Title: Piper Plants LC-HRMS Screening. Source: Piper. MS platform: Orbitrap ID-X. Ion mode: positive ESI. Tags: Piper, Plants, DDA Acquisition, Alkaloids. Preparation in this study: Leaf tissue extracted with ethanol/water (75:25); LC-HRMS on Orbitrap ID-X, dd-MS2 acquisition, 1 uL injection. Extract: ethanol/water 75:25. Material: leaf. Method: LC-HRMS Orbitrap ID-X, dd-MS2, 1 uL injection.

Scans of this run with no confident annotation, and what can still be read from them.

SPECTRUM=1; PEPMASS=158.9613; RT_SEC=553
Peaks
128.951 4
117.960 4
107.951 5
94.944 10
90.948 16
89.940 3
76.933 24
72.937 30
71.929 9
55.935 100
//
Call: Reads as inorganic or metal-containing ion.

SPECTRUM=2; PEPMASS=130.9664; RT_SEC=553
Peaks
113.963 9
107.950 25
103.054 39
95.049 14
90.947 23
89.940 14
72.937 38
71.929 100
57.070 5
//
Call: Reads as inorganic or metal-containing ion.

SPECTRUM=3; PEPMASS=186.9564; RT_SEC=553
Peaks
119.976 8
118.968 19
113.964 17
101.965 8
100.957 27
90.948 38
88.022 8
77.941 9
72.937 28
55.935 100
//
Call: Reads as inorganic or metal-containing ion.

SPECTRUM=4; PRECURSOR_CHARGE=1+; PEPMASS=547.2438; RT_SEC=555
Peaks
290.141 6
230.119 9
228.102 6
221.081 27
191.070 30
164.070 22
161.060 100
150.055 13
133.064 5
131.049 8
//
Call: Candidate ion formulas, none certain: C23H39N4O9S+ (95% of fragment height).

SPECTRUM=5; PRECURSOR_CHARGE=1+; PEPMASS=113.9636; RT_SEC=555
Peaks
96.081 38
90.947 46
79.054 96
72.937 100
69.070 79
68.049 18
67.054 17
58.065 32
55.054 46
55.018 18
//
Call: Unassigned.

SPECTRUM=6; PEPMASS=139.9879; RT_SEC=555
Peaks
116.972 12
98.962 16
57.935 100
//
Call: Reads as inorganic or metal-containing ion.

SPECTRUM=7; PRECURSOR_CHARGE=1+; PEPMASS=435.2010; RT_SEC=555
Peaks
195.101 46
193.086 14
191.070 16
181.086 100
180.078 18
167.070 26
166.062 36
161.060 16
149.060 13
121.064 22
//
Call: C23H31O8+; most likely C23H30O8 as [M+H]+. No structure assigned.
Assigned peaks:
  121.064: C8H9O+
  149.060: C9H9O2+
  161.060: C10H9O2+
  166.062: C9H10O3+•
  167.070: C9H11O3+
  180.078: C10H12O3+•
  181.086: C10H13O3+
  191.070: C11H11O3+
  193.086: C11H13O3+
  195.101: C11H15O3+

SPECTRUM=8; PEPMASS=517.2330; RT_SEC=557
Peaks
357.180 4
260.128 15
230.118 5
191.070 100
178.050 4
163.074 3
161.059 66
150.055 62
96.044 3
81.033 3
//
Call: Tentative composition C30H33N2O6+.
Assigned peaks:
  150.055: C8H8NO2+
  161.059: C10H9O2+
  191.070: C11H11O3+
  230.118: C14H16NO2+
  260.128: C15H18NO3+

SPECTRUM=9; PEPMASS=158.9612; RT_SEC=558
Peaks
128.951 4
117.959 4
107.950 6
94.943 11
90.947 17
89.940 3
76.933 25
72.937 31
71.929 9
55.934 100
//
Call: Reads as inorganic or metal-containing ion.

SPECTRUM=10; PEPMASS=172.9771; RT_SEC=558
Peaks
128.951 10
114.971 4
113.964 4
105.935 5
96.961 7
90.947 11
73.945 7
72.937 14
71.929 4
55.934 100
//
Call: Reads as inorganic or metal-containing ion.

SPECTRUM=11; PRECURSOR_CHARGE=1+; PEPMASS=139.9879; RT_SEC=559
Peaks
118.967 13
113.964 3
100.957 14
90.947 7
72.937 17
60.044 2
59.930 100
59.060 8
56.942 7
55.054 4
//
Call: Reads as inorganic or metal-containing ion.

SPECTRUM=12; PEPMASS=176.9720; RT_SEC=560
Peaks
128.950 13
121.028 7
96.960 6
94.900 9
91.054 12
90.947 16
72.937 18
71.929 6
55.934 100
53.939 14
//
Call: Reads as inorganic or metal-containing ion.

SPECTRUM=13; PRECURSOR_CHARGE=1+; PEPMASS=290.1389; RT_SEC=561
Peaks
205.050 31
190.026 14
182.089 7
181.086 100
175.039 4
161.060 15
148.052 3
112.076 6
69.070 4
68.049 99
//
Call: [M+H]+ of C16H19NO4; best candidate, uncertain: 3-(3,4,5-timethoxyphenyl)propanoylpyrrole, COc1cc(CCC(=O)n2cccc2)cc(OC)c1OC.
Chance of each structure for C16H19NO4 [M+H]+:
  65% 3-(3,4,5-timethoxyphenyl)propanoylpyrrole, COc1cc(CCC(=O)n2cccc2)cc(OC)c1OC
  35% not listed
Assigned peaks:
  68.049: C4H6N+
  69.070: C5H9+
  112.076: C6H10NO+ (C10H10O3 lost)
  161.060: C10H9O2+ (C6H11NO2 lost)
  175.039: C10H7O3+ (C6H13NO lost)
  181.086: C10H13O3+ (C6H7NO lost)
  190.026: C10H6O4+•
  205.050: C11H9O4+ (C5H11N lost)

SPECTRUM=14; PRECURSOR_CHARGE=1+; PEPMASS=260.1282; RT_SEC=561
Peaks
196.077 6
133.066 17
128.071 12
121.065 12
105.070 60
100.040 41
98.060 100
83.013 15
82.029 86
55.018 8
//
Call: C15H18NO3+; most likely C15H17NO3 as [M+H]+. No structure assigned.
Chance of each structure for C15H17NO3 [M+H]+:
  10% 2-ethoxy-1-(3-phenylpropanoyl)-2H-pyrrol-5-one, CCOC1C=CC(=O)N1C(=O)CCc1ccccc1
  90% not listed
Assigned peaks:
  55.018: C3H3O+
  82.029: C4H4NO+ (C11H14O2 lost)
  83.013: C4H3O2+ (C11H15NO lost)
  98.060: C5H8NO+ (C10H10O2 lost)
  100.040: C4H6NO2+ (C11H12O lost)
  105.070: C8H9+ (C7H9NO3 lost)
  121.065: C8H9O+ (C7H9NO2 lost)
  128.071: C6H10NO2+ (C9H8O lost)

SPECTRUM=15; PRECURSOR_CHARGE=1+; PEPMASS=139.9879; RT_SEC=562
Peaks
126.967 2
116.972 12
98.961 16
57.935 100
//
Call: Reads as inorganic or metal-containing ion.

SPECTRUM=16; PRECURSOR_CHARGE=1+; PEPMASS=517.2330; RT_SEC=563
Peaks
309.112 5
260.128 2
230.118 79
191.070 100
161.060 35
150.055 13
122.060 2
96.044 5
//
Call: Tentative composition C30H33N2O6+.
Assigned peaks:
  96.044: C5H6NO+
  150.055: C8H8NO2+
  161.060: C10H9O2+
  191.070: C11H11O3+
  230.118: C14H16NO2+
  309.112: C19H17O4+

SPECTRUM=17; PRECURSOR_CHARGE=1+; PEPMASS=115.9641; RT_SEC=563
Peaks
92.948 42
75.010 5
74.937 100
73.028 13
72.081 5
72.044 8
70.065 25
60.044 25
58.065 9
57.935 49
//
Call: Probably not a sample metabolite as such: nickel adduct ion, NiC2H4NO+.

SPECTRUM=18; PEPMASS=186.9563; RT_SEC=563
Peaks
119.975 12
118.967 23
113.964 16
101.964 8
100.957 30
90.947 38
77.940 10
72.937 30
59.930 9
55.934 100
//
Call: Reads as inorganic or metal-containing ion.

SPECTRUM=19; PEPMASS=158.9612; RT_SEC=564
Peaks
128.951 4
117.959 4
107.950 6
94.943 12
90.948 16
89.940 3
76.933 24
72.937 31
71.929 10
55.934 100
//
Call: Reads as inorganic or metal-containing ion.

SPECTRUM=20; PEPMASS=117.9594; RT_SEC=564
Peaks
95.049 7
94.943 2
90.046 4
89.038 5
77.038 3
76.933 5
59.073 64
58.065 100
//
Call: Unknown.

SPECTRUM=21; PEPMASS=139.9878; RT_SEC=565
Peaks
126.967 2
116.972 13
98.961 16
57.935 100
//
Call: Reads as inorganic or metal-containing ion.

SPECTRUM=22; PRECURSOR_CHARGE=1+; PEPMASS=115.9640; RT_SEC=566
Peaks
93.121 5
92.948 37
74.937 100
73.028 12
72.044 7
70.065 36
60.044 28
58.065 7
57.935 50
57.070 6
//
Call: Probably not a sample metabolite as such: nickel adduct ion, NiC2H4NO+.

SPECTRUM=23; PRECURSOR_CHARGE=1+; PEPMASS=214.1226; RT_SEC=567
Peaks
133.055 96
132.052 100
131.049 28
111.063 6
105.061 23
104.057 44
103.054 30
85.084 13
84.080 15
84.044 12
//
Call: Tentative composition C14H16NO+. Much of the strong signal is not assigned to this ion.

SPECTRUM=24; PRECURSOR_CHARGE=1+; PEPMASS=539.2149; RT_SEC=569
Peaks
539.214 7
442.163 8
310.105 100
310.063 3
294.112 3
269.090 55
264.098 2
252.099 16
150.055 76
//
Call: Tentative composition C30H32N2NaO6+. This ion alone may not settle the call.
Assigned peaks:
  150.055: C8H8NO2+
  252.099: C14H15NNaO2+
  269.090: C13H14N2NaO3+
  310.105: C16H17NNaO4+
  539.214: C30H32N2NaO6+ precursor

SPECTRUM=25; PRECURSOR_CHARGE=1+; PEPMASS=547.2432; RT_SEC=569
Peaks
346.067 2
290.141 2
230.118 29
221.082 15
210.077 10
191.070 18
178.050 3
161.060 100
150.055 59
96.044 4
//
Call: Candidate ion formulas, none certain: C23H39N4O9S+ (93% of fragment height).

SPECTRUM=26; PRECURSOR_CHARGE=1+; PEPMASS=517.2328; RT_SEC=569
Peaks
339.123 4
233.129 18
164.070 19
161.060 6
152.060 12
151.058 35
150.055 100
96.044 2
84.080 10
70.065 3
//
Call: Tentative composition C30H33N2O6+. This scan alone may not settle the call.
Assigned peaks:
  84.080: C5H10N+
  150.055: C8H8NO2+
  161.060: C10H9O2+
  164.070: C9H10NO2+
  233.129: C13H17N2O2+

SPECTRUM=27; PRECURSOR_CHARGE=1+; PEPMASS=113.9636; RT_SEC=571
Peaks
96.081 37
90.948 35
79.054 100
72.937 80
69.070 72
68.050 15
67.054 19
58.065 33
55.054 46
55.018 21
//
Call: Unknown.

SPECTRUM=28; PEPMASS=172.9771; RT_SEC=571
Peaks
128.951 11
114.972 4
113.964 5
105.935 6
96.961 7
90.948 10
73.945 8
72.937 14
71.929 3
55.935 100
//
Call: Reads as inorganic or metal-containing ion.

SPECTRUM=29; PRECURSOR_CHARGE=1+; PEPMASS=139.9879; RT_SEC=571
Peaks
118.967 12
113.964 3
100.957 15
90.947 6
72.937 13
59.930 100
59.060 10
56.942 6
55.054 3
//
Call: Reads as inorganic or metal-containing ion.

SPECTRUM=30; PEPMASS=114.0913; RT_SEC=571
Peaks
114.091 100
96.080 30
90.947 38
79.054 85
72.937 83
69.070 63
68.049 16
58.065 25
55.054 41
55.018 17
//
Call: C6H12NO+; most likely C6H11NO as [M+H]+. No structure assigned.
Chance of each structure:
  12% Caprolactam, OC1=NCCCCC1 as [M+H]+
  4% Aminocaproic acid, NCCCCCC(=O)O as [M+H-H2O]+
  4% Leucine, CC(C)CC(N)C(=O)O as [M+H-H2O]+
  3% 3-iminohexan-2-one, CCCC(=N)C(C)=O as [M+H]+
  77% not listed
Assigned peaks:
  55.018: C3H3O+ (C3H9N lost)
  55.054: C4H7+ (C2H5NO lost)
  58.065: C3H8N+ (C3H4O lost)
  68.049: C4H6N+ (C2H6O lost)
  69.070: C5H9+ (CH3NO lost)
  79.054: C6H7+ (H2O + NH3 lost)
  96.080: C6H10N+ (H2O lost)
  114.091: C6H12NO+ precursor

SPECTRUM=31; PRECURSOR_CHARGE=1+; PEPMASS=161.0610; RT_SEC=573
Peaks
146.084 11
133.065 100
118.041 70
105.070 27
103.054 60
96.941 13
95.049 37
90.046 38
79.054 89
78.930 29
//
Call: Fragments with one fitting formula: 105.070 C8H9+, 103.054 C8H7+, 95.049 C6H7O+, 79.054 C6H7+.

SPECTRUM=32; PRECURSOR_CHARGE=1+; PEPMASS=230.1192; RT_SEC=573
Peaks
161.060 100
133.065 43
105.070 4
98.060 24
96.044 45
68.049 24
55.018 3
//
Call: Fragments with one fitting formula: 98.060 C5H8NO+, 96.044 C5H6NO+, 68.049 C4H6N+.

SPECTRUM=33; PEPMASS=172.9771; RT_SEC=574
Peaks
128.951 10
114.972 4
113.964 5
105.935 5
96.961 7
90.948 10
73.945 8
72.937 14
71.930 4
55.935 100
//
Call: Reads as inorganic or metal-containing ion.

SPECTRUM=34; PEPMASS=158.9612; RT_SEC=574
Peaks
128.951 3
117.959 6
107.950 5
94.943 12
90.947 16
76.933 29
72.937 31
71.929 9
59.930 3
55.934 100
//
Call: Reads as inorganic or metal-containing ion.
